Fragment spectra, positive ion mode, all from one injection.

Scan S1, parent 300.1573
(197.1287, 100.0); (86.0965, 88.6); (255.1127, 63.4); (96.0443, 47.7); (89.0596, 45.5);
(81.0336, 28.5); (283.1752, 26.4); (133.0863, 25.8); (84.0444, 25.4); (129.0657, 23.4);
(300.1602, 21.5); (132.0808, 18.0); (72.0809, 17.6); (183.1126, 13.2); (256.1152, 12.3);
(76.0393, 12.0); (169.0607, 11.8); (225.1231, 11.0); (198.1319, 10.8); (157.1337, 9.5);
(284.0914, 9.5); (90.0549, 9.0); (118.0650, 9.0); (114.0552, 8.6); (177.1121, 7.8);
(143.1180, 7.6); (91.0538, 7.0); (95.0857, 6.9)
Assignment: Small ions: 169.0607 C7H9N2O3+, 157.1337 C8H17N2O+, 143.1180 C7H15N2O+, 133.0863 C6H13O3+, 132.0808 C9H10N+, 118.0650 C8H8N+, 114.0552 C5H8NO2+, 96.0443 C5H6NO+, 95.0857 C7H11+, 91.0538 C7H7+, 90.0549 C3H8NO2+, 89.0596 C4H9O2+, 86.0965 C5H12N+, 84.0444 C4H6NO+, 81.0336 C5H5O+, 76.0393 C2H6NO2+, 72.0809 C4H10N+. Retention 2.2 min.

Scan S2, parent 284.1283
(284.1279, 100.0) C17H18NO3+ (precursor); (188.0708, 13.2) C11H10NO2+ (loss of C6H8O); (146.0601, 10.8) C9H8NO+; (81.0336, 7.5) C5H5O+; (142.1592, 7.0);
(175.0756, 6.6) C11H11O2+; (86.0965, 6.2) C5H12N+; (110.0602, 4.6) C6H8NO+; (109.0523, 4.3) C6H7NO+•; (108.0444, 4.0) C6H6NO+;
(266.1172, 3.9) C17H16NO2+ (loss of H2O); (267.1124, 3.8); (189.0741, 3.8); (132.1022, 3.8); (89.0597, 3.5);
(84.0445, 3.0) C4H6NO+; (72.0810, 2.7) C4H10N+; (238.1659, 2.7); (126.0551, 2.4) C6H8NO2+; (168.1132, 2.1);
(70.0654, 2.0) C4H8N+; (84.0808, 2.0) C5H10N+; (223.1074, 1.9); (168.1019, 1.8) C9H14NO2+; (197.1285, 1.8);
(189.0556, 1.8) C11H9O3+ (loss of C6H9N); (144.0810, 1.7) C10H10N+; (176.0836, 1.7) C11H12O2+•
Assignment: Tentative composition C17H18NO3+. Retention 2.3 min.

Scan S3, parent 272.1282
(272.1279, 100.0) C16H18NO3+ (precursor); (136.0761, 8.3) C8H10NO+; (84.9598, 6.4); (112.1120, 4.4); (182.0815, 4.3) C9H12NO3+ (loss of C7H6);
(72.0811, 3.9) C4H10N+; (225.1232, 3.6); (84.0809, 3.5) C5H10N+; (256.0962, 3.3) C15H14NO3+ (loss of CH4); (163.1228, 3.2);
(123.0442, 3.2) C7H7O2+; (126.0551, 2.9) C6H8NO2+; (257.1038, 2.9) C15H15NO3+•; (255.1123, 2.7); (105.0700, 2.3) C8H9+;
(239.0914, 2.3); (114.1278, 2.3); (120.0810, 2.2) C8H10N+; (95.0491, 2.1) C6H7O+; (81.0337, 2.1) C5H5O+;
(70.0654, 2.0) C4H8N+; (136.1124, 2.0) C9H14N+; (140.1069, 1.9) C8H14NO+; (192.9108, 1.9); (58.0655, 1.8) C3H8N+;
(254.1170, 1.6) C16H16NO2+ (loss of H2O); (91.8881, 1.6); (116.0706, 1.6) C5H10NO2+
Assignment: Ion C16H18NO3+, likely [M+H]+ of C16H17NO3; structure open. Retention 2.3 min.

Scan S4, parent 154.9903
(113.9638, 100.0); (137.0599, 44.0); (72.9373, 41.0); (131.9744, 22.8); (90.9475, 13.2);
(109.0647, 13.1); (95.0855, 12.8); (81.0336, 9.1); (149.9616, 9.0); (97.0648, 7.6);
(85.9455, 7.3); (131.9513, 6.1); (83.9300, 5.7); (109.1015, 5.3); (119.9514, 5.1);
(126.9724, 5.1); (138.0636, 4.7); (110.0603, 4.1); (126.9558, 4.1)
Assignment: Likely inorganic or metal-containing ion. Retention 2.2 min.

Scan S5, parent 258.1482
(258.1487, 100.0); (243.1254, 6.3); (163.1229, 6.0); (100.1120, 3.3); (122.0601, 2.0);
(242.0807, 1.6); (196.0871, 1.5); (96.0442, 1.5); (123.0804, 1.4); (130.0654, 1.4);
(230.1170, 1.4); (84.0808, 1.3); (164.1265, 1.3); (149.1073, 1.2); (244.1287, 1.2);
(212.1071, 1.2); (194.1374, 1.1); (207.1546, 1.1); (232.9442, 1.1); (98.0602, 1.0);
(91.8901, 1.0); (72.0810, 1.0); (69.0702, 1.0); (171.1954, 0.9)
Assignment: Precursor loses C2H4 to 230.1170, C2H6O to 212.1071. Small ions: 163.1229 C10H15N2+, 149.1073 C9H13N2+, 130.0654 C9H8N+, 123.0804 C8H11O+, 122.0601 C7H8NO+, 100.1120 C6H14N+, 98.0602 C5H8NO+, 96.0442 C5H6NO+, 84.0808 C5H10N+, 72.0810 C4H10N+, 69.0702 C5H9+. Retention 2.3 min.

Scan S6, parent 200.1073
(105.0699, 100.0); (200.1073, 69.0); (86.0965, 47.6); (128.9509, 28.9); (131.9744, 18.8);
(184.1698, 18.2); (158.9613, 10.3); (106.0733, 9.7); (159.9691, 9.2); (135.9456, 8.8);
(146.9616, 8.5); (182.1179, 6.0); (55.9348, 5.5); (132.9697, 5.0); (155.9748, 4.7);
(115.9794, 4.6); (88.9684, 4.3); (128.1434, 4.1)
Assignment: Tentative composition C13H14NO+. Retention 2.2 min.

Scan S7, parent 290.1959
(98.0964, 100.0) C6H12N+; (132.0844, 45.3); (81.0336, 20.3) C5H5O+; (272.1281, 17.2); (84.0808, 15.0) C5H10N+;
(274.1069, 13.5); (272.0920, 10.7); (72.0810, 9.5) C4H10N+; (248.9007, 8.8); (246.1126, 8.6);
(80.0497, 7.5) C5H6N+; (101.0594, 7.5) C5H9O2+; (116.0706, 7.3) C5H10NO2+; (232.0614, 7.1); (86.0964, 6.9) C5H12N+;
(70.0655, 6.9) C4H8N+; (190.0865, 6.3); (99.0996, 6.3); (91.8899, 5.8); (115.8760, 5.7)
Assignment: Tentative composition C14H28NO5+. Retention 2.2 min.

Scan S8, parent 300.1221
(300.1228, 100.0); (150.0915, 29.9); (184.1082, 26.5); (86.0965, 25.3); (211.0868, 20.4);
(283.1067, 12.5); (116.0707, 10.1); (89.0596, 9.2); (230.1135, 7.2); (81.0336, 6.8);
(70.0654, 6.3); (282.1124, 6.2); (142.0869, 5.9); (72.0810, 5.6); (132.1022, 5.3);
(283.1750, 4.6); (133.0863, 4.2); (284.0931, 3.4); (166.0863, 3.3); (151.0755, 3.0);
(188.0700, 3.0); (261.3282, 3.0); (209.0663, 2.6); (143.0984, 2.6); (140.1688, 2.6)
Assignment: Precursor loses H2O to 282.1124. Small ions: 151.0755 C9H11O2+, 150.0915 C9H12NO+, 142.0869 C7H12NO2+, 133.0863 C6H13O3+, 132.1022 C6H14NO2+, 116.0707 C5H10NO2+, 89.0596 C4H9O2+, 86.0965 C5H12N+, 81.0336 C5H5O+, 72.0810 C4H10N+, 70.0654 C4H8N+. Retention 2.3 min.

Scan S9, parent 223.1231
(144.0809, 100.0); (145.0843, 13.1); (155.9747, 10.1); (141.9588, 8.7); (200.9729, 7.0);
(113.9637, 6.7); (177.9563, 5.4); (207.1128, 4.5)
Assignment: Small ions: 144.0809 C10H10N+. Ranked ion formulas (unconfirmed): C15H15N2+ (score 0.10, explains 24%). Retention 2.2 min.

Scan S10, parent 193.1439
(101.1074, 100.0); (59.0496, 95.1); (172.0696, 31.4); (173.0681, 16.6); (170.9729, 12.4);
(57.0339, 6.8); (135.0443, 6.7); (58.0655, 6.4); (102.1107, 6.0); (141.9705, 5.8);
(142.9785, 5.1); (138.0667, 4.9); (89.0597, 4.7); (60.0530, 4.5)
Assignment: Composition C9H21O4+; not identified further. A better scan would help confirm this. Some main peaks are unassigned, so the spectrum may be mixed. Retention 2.2 min.

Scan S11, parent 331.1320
(87.0917, 100.0) C4H11N2+; (331.1321, 32.6) C14H23N2O5S+ (precursor); (245.0475, 25.2) C10H13O5S+ (loss of C4H10N2); (288.0709, 5.6); (247.0444, 5.4);
(246.0508, 4.3)
Assignment: Tentative composition C14H23N2O5S+. Another ion of the same compound would help confirm this. Retention 2.3 min.

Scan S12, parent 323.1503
(323.1502, 100.0) C18H19N4O2+ (precursor); (209.0711, 33.6) C13H9N2O+; (295.1552, 9.1) C17H19N4O+ (loss of CO); (198.1243, 5.8); (131.0527, 5.0);
(210.0745, 4.9); (70.0654, 4.6) C4H8N+; (252.1129, 3.6) C15H14N3O+ (loss of C3H5NO); (98.0600, 3.0) C5H8NO+; (235.0865, 2.8) C15H11N2O+ (loss of C3H8N2O);
(181.0762, 2.8) C12H9N2+; (193.1084, 2.6) C9H13N4O+; (237.0656, 2.6) C14H9N2O2+ (loss of C4H10N2); (195.1130, 2.5) C10H15N2O2+; (87.0917, 2.4) C4H11N2+;
(86.0965, 2.3) C5H12N+; (296.1591, 2.2); (126.0551, 2.2) C6H8NO2+; (177.1389, 2.0); (167.0816, 1.8) C8H11N2O2+;
(81.0336, 1.5) C5H5O+; (84.0808, 1.4) C5H10N+; (72.0810, 1.4) C4H10N+
Assignment: Tentative composition C18H19N4O2+. Retention 2.3 min.

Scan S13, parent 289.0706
(179.0340, 100.0) C9H7O4+; (271.0598, 18.9) C15H11O5+ (loss of H2O); (98.0964, 18.5); (289.0704, 11.2) C15H13O6+ (precursor); (180.0374, 11.1);
(90.9766, 6.0)
Assignment: Ion C15H13O6+, likely [M+H]+ of C15H12O6; structure open. Retention 2.3 min.

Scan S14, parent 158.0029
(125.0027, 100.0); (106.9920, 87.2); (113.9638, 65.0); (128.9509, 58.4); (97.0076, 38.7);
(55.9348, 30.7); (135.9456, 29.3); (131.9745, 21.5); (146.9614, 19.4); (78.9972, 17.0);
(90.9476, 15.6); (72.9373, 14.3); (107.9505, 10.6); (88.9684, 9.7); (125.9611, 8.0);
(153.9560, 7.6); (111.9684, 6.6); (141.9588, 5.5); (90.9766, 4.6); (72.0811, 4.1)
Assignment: Reads as iron adduct ion (FeC5H10O2+). A better scan would help confirm this. Retention 2.3 min.

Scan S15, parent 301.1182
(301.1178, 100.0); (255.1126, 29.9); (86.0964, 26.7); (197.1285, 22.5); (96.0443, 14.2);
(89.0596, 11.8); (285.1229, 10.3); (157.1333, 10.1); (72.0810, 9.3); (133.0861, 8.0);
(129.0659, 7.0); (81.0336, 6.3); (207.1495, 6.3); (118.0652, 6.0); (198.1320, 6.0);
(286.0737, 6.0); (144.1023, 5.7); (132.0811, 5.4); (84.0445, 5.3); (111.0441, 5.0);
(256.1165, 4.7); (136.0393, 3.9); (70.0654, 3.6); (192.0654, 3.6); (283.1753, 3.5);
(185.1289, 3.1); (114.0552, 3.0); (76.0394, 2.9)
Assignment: Ion C16H17N2O4+, likely [M+H]+ of C16H16N2O4; structure open. Retention 2.2 min.

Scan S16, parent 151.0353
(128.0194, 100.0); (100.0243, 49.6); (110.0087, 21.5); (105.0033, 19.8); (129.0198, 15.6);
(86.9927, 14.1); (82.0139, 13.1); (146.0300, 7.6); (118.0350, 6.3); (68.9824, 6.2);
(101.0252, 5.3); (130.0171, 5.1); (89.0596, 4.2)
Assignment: Reads as magnesium adduct ion (MgC5H7N2O2+). Retention 2.3 min.

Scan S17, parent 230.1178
(105.0699, 100.0) C8H9+; (230.1175, 53.7) C14H16NO2+ (precursor); (106.0734, 10.2); (108.0442, 7.3) C6H6NO+; (86.0964, 4.3);
(126.0549, 4.2) C6H8NO2+; (84.9597, 4.2)
Assignment: Tentative composition C14H16NO2+. Retention 2.2 min.

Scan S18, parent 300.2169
(86.0964, 100.0) C5H12N+; (300.2167, 65.2) C16H30NO4+ (precursor); (123.1169, 21.5) C9H15+; (136.0758, 7.6) C8H10NO+; (283.1075, 7.6);
(81.0699, 6.6) C6H9+; (87.0999, 5.3); (116.0706, 4.1) C5H10NO2+; (119.0491, 4.0) C8H7O+
Assignment: Ion C16H30NO4+, likely [M+H]+ of C16H29NO4; structure open. Retention 2.3 min.
Candidates for C16H29NO4 [M+H]+, with the chance of each: CCN1C(C)(C)CC(OC(=O)CCC(=O)OC)CC1(C)C 0.31; CCN1C(C)(C)CC(OC(=O)CCCC(=O)O)CC1(C)C (in silico) 0.10; something else 0.59

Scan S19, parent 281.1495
(281.1493, 100.0) C14H21N2O4+ (precursor); (96.0443, 56.8) C5H6NO+; (158.1175, 20.8) C8H16NO2+; (254.9957, 14.2); (86.0965, 12.3) C5H12N+;
(235.1440, 11.1) C13H19N2O2+ (loss of CH2O2); (112.1120, 6.9) C7H14N+; (136.0759, 5.9) C8H10NO+; (227.0009, 4.6); (84.0808, 3.9) C5H10N+;
(69.0701, 3.3) C5H9+; (140.1072, 3.1) C8H14NO+; (264.1230, 3.0) C14H18NO4+ (loss of NH3); (97.0478, 2.6); (122.0601, 2.6) C7H8NO+;
(150.0551, 2.5) C8H8NO2+; (81.0336, 2.5) C5H5O+
Assignment: [M+H]+ of C14H20N2O4; a weak lead is 3-methyl-2-(2-pyridin-3-yloxypropanoylamino)pentanoic acid, CCC(C)C(NC(=O)C(C)Oc1cccnc1)C(=O)O or something close to it. Likely class: Carboxylic acids and derivatives. Retention 2.2 min.
Candidates for C14H20N2O4 [M+H]+, with the chance of each: 3-methyl-2-(2-pyridin-3-yloxypropanoylamino)pentanoic acid, CCC(C)C(NC(=O)C(C)Oc1cccnc1)C(=O)O 0.61; something else 0.39

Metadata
Sample origin: Homo sapiens
Instrument: Q Exactive
Method: positive mode, Q Exactive
Clinical group: schizophrenia
Material: stool
Data set: Schizophrenia and aging study
Keywords: Metabolomics, Stool, LC/MS
Repository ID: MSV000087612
